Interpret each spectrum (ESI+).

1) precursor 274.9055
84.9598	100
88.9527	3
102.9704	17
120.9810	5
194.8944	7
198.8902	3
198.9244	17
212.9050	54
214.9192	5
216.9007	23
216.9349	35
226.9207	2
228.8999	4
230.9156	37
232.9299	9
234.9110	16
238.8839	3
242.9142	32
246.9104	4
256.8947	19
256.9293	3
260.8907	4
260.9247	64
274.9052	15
Reads as inorganic or metal-containing ion. Observed at 103 s.

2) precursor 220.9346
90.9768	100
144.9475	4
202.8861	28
Reads as inorganic or metal-containing ion. Observed at 110 s.

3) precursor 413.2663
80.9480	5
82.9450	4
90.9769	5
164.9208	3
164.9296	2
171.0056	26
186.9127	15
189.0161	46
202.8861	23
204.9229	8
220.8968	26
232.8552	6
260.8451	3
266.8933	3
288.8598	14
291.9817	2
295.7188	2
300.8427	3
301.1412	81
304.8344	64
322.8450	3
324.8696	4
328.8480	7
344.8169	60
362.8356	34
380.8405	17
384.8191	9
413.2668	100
Tentatively Diisooctyl phthalate, CC(C)CCCCCOC(=O)c1ccccc1C(=O)OCCCCCC(C)C or a related isomer (C24H38O4, [M+Na]+). Observed at 111 s.

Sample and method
Mass spectrometer: Q Exactive HF
Material: river surface water
Setting: river, Luxembourg monitoring
Method: LC-HRMS Q Exactive HF, positive mode
Extract: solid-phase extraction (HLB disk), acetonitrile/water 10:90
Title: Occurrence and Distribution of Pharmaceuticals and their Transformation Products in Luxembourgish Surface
